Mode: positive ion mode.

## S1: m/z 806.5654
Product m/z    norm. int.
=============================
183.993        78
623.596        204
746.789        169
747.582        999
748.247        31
Ion formula probably C46H81NO8P+. This scan alone may not settle the call. Observed at 53.3 min.

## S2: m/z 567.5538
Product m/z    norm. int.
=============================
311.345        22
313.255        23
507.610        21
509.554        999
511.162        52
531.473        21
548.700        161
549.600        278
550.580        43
Likely inorganic or metal-containing ion. This scan alone may not settle the call. Observed at 54.3 min.

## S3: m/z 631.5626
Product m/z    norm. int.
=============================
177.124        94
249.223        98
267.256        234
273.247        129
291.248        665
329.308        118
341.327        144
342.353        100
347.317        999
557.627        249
Ion formula probably C41H75O4+. Observed at 53.4 min.

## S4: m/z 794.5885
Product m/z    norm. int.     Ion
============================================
183.992        999            C7H5O4P+•
185.000        245            C7H6O4P+
607.801        70
609.781        182
651.584        130            C41H80O3P+ loss of CH5NO7
652.677        85
653.648        506
712.698        213
735.620        80
776.657        67
Ion formula probably C42H85NO10P+. Observed at 53.4 min.

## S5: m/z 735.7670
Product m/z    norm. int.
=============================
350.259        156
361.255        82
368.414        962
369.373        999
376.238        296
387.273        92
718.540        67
Formula candidates: C48H99N2O2+ (score 0.26, explains 71%). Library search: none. Observed at 54.1 min.

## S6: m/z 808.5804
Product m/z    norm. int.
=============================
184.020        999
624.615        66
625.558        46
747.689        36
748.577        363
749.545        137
Ion formula probably C46H83NO8P+. Observed at 53.8 min.

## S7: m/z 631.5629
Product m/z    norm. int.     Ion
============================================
95.085         455            C7H11+
97.101         164            C7H13+
109.101        346            C8H13+
111.117        103            C8H15+
121.101        134            C9H13+
123.117        177            C9H15+
161.132        114            C12H17+
341.305        999            C21H41O3+
395.315        113            C24H43O4+
631.566        788            precursor
Likely formula C41H76O5 ([M+H-H2O]+, ion C41H75O4+). Class: Glycerolipids. Observed at 54.4 min.

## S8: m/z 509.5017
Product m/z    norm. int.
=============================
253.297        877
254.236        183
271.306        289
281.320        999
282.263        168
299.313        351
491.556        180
Composition C32H65N2O2+; not identified further. This scan alone may not settle the call. Much of the strong signal is not assigned to this ion. Observed at 54.1 min.

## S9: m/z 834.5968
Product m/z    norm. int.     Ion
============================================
183.978        999
649.559        111
650.566        37
651.577        54
747.542        358
774.580        164            C46H81NO6P+ loss of C2H4O2
775.558        191
Ion formula probably C48H85NO8P+. This scan alone may not settle the call. Observed at 54.4 min.

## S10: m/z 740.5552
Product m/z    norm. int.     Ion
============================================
97.101         40
146.982        943            C2H5NaO4P+
184.073        156
237.221        30
535.508        718
536.511        78
557.490        332            C35H66NaO3+ loss of C5H14NO4P
681.482        999            C37H71NaO7P+ loss of C3H9N
682.486        119
740.555        75             precursor
Tentatively the lipid PC O-32:1 (C40H80NO7P, [M+Na]+). Observed at 54.4 min.

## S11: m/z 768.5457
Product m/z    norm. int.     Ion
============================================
184.022        26
585.560        197
626.689        79
627.606        206
709.513        999            C39H75NaO7P+ loss of C2H5NO
710.213        21
Ion formula probably C41H80NNaO8P+. Class: Glycerophospholipids. This scan alone may not settle the call. Observed at 53.7 min.

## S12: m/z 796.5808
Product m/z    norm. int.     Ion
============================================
183.979        999
184.960        39
185.939        26
612.560        58
613.655        25
735.619        42
736.539        386            C43H77O7P+•
737.516        135
Ion formula probably C45H83NO8P+. Observed at 54.5 min.

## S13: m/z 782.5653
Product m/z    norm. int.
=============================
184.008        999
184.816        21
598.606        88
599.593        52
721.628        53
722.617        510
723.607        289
Ion formula probably C44H81NO8P+. Observed at 54.2 min.

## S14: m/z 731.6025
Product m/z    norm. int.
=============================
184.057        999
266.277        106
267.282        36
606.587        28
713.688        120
Composition C41H84N2O6P+; not identified further. This scan alone may not settle the call. Much of the strong signal is not assigned to this ion. Observed at 54.6 min.

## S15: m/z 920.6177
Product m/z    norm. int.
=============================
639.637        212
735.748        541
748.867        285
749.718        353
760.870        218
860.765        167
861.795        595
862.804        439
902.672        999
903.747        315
Ion formula probably C48H91NO13P+. Much of the strong signal is not assigned to this ion. Observed at 53.6 min.

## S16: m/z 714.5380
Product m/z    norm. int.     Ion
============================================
146.982        180            C2H5NaO4P+
184.073        46
509.492        367            C33H65O3+
531.474        105            C33H64NaO3+ loss of C5H14NO4P
655.467        999            C35H69NaO7P+ loss of C3H9N
714.540        297            precursor
Likely the lipid PC O-30:0 (C38H78NO7P, [M+Na]+). Observed at 54.0 min.

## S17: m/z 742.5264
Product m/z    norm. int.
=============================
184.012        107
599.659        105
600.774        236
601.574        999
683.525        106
Ion formula probably C41H75NO8P+. The selected precursor is its M+2 isotope peak. Observed at 53.5 min.

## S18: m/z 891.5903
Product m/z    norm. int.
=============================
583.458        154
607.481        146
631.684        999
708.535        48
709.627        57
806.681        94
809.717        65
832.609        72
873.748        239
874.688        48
Ion formula probably C47H88O13P+. Another ion of the same compound would help confirm this. Much of the strong signal is not assigned to this ion. Observed at 53.5 min.

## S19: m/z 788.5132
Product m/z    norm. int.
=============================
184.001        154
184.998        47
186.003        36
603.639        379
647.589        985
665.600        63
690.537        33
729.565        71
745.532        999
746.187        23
Ion formula probably C43H76NNaO8P+. This scan alone may not settle the call. Much of the strong signal is not assigned to this ion. Observed at 54.0 min.

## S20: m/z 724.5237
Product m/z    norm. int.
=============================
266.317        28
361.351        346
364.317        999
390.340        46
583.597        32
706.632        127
Composition C41H75NO7P+; not identified further. This scan alone may not settle the call. Much of the strong signal is not assigned to this ion. Observed at 54.9 min.

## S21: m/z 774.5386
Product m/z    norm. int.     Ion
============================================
183.977        54
198.023        143
292.275        23
385.285        319            C22H42O3P+
390.300        999            C24H40NO3+
756.604        143
Ion formula probably C45H77NO7P+. Class: Glycerophospholipids. This scan alone may not settle the call. Observed at 55.3 min.

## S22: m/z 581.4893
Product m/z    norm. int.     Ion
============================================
91.054         406            C7H7+
93.069         589            C7H9+
95.085         999            C7H11+
97.064         496            C6H9O+
107.085        437            C8H11+
109.101        524            C8H13+
121.101        627            C9H13+
131.085        357            C10H11+
135.117        345            C10H15+
279.268        978            C19H35O+
Ion formula probably C39H65O3+. Observed at 53.3 min.

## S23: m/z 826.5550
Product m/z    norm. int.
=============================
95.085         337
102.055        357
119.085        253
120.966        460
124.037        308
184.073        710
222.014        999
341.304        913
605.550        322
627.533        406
By mass alone: 119.085 C9H11+, 102.055 C4H8NO2+, 95.085 C7H11+. Formula: undetermined. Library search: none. Observed at 54.0 min.

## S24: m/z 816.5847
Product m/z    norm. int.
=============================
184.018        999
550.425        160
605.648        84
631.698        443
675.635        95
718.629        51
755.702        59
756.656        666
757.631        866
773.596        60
Ion formula probably C46H84NNaO7P+. Another ion of the same compound would help confirm this. Much of the strong signal is not assigned to this ion. Observed at 54.4 min.

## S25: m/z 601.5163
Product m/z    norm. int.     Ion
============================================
93.070         203            C7H9+
95.085         684            C7H11+
97.101         217            C7H13+
109.101        460            C8H13+
121.101        383            C9H13+
123.117        294            C9H15+
135.117        370            C10H15+
149.132        200            C11H17+
265.252        244            C18H33O+
601.518        999            precursor
Ion formula probably C39H69O4+. Observed at 54.3 min.

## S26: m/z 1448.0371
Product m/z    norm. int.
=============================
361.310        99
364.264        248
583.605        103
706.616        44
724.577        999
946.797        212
Ion formula probably C82H149N2O14P2+. Another ion of the same compound would help confirm this. Much of the strong signal is not assigned to this ion. Observed at 55.3 min.

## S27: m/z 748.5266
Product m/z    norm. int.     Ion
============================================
183.988        414
184.967        90
292.281        20
359.256        264
388.283        45             C24H38NO3+
390.287        999
623.557        40
624.530        53
730.566        165
Ion formula probably C43H75NO7P+. Observed at 53.5 min.

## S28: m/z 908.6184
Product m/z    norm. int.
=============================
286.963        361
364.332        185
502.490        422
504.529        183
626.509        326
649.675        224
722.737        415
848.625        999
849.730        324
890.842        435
Ion formula probably C47H91NO13P+. Observed at 53.5 min.

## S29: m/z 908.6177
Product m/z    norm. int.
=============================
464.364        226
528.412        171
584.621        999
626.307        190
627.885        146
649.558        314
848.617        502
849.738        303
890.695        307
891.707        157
Ion formula probably C47H91NO13P+. This scan alone may not settle the call. Observed at 54.5 min.

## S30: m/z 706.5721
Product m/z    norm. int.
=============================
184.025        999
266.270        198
Ion formula probably C39H81NO7P+. This scan alone may not settle the call. Observed at 55.2 min.

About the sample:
Species: Homo sapiens
MS platform: LTQ Orbitrap Velos
Preparation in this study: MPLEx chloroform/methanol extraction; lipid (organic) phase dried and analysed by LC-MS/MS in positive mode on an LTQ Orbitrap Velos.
Run details: material: Calu-3 2B4 cells; time: 12 hours; treatment: MERS-CoV delta16 mutant infection; method: lipidomics, positive mode
Project: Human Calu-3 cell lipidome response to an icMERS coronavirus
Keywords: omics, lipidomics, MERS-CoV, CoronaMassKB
